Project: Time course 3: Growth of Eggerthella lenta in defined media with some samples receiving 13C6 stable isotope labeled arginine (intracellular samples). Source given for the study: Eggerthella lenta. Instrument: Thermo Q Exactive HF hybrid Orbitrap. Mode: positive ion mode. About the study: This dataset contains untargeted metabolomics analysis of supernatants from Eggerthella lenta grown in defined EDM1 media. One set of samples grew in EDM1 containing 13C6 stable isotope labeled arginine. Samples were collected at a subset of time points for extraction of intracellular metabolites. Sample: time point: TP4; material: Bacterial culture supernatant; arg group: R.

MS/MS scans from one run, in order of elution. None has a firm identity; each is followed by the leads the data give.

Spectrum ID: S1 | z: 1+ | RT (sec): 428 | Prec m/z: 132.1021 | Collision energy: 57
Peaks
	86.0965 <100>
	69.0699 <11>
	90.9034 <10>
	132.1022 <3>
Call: Likely formula C6H13NO2 ([M+H]+, ion C6H14NO2+). Class: Carboxylic acids and derivatives.
Candidates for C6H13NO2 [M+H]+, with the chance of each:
Leucine, CC(C)CC(N)C(=O)O (27%)
Norleucine, CCCCC(N)C(=O)O (4%)
something else (69%)
Annotated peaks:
132.1022 C6H14NO2+ (precursor)
86.0965 C5H12N+
69.0699 C5H9+

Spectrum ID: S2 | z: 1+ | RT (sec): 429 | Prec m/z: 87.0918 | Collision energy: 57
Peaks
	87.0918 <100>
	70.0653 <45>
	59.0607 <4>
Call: [M+H]+ of C4H10N2; best candidate, uncertain: Piperazine, C1CNCCN1.
Candidates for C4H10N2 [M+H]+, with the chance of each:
Piperazine, C1CNCCN1 (69%)
pyrrolidin-3-amine, NC1CCNC1 (4%)
something else (27%)
Annotated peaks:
87.0918 C4H11N2+ (precursor)
70.0653 C4H8N+
59.0607 C2H7N2+

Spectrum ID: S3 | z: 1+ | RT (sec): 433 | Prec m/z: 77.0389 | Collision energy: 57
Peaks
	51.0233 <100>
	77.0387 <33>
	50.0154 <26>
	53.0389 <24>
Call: Best ion formula, uncertain: C6H5+.
Candidates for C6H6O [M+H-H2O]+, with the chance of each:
Phenol, Oc1ccccc1 (39%)
something else (61%)
Annotated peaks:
77.0387 C6H5+ (precursor)
51.0233 C4H3+
50.0154 C4H2+•

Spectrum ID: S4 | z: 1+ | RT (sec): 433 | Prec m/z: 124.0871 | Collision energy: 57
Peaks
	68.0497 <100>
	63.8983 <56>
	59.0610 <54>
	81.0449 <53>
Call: Likely formula C6H9N3 ([M+H]+, ion C6H10N3+).
Candidates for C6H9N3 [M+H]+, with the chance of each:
Ampyzine, CN(C)c1cnccn1 (41%)
4,5,6,7-tetrahydropyrazolo[1,5-a]pyrazine, c1cc2n(n1)CCNC2 (4%)
something else (55%)
Annotated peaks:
81.0449 C4H5N2+
68.0497 C4H6N+
59.0610 C2H7N2+

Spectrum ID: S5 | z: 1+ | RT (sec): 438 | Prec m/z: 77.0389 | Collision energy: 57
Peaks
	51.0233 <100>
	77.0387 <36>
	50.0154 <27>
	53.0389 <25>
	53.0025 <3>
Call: Ion formula C6H5+; adduct and structure open.
Annotated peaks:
77.0387 C6H5+ (precursor)
51.0233 C4H3+
50.0154 C4H2+•

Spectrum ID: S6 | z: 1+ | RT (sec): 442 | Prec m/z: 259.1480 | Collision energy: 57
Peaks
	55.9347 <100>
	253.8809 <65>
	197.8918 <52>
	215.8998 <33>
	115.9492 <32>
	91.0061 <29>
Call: Likely inorganic or metal-containing ion.

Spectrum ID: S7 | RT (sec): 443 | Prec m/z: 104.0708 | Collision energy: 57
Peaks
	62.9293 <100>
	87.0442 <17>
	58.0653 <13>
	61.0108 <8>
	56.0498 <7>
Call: Ion formula C4H10NO2+; adduct and structure open. This scan alone may not settle the call. Some main peaks are unassigned, so the spectrum may be mixed. The spectrum may be mixed.

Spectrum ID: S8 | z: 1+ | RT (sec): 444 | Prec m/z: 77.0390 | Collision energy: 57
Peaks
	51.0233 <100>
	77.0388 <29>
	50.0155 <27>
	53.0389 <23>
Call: Ion formula C6H5+; adduct and structure open. May be an in-source fragment.
Annotated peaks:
77.0388 C6H5+ (precursor)
51.0233 C4H3+
50.0155 C4H2+•
